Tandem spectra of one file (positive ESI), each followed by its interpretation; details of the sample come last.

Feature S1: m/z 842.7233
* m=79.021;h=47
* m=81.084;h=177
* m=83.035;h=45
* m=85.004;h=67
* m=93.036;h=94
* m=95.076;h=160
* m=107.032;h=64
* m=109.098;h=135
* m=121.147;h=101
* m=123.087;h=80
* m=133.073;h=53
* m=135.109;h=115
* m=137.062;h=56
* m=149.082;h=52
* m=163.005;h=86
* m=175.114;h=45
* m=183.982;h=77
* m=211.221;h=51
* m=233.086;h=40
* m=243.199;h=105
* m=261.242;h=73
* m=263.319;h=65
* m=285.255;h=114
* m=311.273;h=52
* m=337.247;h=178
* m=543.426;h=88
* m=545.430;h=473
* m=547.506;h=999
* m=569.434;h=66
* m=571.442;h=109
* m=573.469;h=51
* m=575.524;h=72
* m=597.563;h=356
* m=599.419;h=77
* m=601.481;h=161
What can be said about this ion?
Ion formula probably C53H96NO6+. Eluted at 38.1 min.

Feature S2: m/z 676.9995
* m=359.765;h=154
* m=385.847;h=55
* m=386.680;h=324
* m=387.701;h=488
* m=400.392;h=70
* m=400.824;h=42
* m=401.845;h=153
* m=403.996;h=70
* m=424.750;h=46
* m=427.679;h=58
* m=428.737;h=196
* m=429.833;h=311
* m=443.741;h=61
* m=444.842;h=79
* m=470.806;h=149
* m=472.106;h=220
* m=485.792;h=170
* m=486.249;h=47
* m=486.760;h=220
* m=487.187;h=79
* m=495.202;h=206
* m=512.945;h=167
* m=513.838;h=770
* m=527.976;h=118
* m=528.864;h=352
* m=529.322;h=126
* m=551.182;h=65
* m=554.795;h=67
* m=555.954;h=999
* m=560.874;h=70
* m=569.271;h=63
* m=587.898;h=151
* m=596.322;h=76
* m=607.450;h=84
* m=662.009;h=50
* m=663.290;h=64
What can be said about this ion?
Reads as inorganic or metal-containing ion. Eluted at 38.1 min.

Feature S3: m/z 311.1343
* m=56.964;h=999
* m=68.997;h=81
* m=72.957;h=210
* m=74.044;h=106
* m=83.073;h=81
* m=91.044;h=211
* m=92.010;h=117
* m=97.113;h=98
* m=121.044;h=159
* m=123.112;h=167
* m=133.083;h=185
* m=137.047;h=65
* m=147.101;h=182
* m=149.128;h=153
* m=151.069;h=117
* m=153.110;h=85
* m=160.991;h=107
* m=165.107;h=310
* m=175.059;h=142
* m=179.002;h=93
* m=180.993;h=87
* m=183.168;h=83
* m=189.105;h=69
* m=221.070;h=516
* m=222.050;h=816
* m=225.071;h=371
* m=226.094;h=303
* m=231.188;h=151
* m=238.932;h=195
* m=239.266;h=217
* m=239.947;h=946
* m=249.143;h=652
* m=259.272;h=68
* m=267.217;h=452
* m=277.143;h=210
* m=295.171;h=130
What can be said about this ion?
Reads as siloxane background ion. This scan alone may not settle the call. Eluted at 38.1 min.

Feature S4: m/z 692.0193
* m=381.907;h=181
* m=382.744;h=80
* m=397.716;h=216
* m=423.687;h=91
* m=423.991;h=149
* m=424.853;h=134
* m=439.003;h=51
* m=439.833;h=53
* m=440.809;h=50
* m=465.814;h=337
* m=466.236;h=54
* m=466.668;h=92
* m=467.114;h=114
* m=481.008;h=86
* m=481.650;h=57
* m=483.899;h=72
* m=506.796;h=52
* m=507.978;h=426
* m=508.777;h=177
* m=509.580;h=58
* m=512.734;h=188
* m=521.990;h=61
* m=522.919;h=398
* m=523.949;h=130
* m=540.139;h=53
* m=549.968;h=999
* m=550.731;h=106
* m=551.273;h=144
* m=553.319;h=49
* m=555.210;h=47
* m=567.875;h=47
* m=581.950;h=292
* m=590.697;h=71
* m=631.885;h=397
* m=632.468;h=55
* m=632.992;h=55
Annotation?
Reads as inorganic or metal-containing ion. Eluted at 38.0 min.

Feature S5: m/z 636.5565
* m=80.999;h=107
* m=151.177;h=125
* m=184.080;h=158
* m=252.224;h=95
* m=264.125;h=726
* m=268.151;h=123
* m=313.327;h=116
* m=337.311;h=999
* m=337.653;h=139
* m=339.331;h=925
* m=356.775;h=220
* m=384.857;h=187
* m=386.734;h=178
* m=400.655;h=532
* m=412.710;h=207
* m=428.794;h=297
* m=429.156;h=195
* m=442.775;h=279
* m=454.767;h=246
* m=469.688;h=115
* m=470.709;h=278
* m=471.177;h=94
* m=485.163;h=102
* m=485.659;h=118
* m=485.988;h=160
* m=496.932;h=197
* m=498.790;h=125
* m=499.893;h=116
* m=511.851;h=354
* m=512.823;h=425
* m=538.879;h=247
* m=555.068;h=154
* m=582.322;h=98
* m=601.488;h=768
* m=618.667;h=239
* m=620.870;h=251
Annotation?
Ion formula probably C39H74NO5+. This scan alone may not settle the call. Some main peaks are unassigned, so the spectrum may be mixed. Eluted at 38.1 min.

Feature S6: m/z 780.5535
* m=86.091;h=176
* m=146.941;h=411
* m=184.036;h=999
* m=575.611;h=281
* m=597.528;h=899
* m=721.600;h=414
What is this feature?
Ion formula probably C44H79NO8P+. Eluted at 38.1 min.

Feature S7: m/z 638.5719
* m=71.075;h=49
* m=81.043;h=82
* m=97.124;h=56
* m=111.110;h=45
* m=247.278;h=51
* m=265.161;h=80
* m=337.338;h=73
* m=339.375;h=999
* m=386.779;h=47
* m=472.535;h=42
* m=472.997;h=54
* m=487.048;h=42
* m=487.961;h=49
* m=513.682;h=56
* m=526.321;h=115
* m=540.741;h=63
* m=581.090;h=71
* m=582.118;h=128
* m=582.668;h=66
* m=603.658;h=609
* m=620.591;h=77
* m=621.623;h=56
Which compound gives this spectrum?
Ion formula probably C39H76NO5+. Some main peaks are unassigned, so the spectrum may be mixed. Eluted at 38.1 min.

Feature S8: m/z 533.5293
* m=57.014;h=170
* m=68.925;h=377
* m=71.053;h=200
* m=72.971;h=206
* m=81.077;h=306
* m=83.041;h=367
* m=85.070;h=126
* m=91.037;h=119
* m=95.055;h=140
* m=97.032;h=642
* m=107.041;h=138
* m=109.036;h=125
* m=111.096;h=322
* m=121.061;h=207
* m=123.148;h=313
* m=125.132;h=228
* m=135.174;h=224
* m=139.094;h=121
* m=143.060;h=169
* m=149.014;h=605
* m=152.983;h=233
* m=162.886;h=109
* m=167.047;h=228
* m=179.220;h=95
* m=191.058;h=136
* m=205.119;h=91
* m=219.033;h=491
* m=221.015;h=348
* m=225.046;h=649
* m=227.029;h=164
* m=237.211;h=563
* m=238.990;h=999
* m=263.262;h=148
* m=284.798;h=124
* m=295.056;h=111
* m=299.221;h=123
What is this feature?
No confident formula. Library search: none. Eluted at 38.1 min.

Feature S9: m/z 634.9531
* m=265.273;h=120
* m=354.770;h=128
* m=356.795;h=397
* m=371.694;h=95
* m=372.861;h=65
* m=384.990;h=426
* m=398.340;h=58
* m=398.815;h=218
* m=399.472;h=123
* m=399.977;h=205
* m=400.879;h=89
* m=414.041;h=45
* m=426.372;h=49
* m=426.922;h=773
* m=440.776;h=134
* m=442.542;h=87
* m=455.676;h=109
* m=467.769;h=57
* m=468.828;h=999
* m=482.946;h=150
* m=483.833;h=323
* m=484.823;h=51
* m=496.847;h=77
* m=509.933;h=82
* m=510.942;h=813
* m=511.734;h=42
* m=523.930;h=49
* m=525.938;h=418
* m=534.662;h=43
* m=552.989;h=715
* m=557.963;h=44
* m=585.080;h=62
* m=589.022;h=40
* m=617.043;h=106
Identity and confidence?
Reads as inorganic or metal-containing ion. Eluted at 38.1 min.

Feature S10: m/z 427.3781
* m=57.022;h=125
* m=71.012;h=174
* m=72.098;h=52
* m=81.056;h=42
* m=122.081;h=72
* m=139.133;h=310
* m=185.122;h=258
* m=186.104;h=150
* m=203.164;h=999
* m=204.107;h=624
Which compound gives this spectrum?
Likely formula C26H50O4 ([M+H]+, ion C26H51O4+). Eluted at 38.1 min.

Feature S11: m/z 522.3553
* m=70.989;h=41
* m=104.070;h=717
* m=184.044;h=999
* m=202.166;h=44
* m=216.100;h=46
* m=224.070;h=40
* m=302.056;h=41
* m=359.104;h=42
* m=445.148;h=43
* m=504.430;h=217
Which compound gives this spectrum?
Ion formula probably C26H53NO7P+. Eluted at 38.1 min.

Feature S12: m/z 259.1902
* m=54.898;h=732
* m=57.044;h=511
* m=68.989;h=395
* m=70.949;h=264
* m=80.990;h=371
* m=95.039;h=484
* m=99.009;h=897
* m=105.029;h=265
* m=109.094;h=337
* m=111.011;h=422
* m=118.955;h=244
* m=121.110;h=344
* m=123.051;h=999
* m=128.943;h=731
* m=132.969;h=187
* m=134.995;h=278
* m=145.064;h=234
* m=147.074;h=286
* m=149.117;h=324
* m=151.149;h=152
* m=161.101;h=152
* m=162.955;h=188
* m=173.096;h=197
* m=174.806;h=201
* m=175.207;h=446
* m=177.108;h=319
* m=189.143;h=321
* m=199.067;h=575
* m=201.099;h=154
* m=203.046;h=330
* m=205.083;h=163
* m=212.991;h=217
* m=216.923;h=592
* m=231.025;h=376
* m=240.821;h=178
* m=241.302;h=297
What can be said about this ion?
No confident formula. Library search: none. Eluted at 38.1 min.

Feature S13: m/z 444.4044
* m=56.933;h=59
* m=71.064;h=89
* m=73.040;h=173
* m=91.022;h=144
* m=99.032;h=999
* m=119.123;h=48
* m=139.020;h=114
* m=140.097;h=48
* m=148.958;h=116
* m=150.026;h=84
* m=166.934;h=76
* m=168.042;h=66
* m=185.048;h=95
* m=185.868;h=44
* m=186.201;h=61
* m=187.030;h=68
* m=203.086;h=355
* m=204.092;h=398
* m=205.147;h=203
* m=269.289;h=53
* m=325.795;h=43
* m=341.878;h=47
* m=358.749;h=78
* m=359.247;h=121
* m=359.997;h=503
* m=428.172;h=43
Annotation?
Ion formula probably C26H54NO4+. Eluted at 38.1 min.

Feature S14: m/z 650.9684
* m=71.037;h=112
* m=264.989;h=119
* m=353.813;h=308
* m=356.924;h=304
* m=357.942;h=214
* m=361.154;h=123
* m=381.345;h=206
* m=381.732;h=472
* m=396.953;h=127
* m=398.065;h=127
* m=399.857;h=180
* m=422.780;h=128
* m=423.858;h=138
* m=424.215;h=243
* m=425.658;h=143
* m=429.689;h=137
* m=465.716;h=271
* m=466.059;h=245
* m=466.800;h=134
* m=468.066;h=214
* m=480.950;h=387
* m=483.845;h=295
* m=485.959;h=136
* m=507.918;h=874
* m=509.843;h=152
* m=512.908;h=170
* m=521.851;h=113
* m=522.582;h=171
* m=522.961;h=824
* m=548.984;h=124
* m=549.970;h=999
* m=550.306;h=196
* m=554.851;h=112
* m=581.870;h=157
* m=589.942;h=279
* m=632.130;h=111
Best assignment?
Reads as inorganic or metal-containing ion. Eluted at 38.1 min.

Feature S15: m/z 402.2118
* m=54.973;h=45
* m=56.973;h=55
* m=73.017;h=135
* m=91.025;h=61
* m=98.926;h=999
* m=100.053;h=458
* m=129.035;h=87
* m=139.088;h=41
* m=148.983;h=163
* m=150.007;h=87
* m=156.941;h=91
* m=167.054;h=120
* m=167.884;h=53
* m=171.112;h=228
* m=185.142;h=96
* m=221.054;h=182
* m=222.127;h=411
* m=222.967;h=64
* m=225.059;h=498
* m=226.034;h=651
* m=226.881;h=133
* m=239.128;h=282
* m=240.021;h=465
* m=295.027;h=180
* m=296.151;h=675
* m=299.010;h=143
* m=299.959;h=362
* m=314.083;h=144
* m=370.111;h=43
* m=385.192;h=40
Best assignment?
Reads as siloxane background ion. This scan alone may not settle the call. Eluted at 38.1 min.

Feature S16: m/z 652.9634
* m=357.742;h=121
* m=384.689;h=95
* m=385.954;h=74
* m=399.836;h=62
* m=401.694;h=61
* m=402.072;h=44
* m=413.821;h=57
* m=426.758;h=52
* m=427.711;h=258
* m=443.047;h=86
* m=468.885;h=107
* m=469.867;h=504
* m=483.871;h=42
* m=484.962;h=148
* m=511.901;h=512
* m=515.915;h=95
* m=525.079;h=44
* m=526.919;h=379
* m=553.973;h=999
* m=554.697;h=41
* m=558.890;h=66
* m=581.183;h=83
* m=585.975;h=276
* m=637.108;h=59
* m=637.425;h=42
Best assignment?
Reads as inorganic or metal-containing ion. Eluted at 38.0 min.

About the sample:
Source: Homo sapiens
Instrument: Orbitrap Eclipse
Material: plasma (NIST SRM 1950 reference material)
Method: MS/MS in quadrupole linear ion trap
Project: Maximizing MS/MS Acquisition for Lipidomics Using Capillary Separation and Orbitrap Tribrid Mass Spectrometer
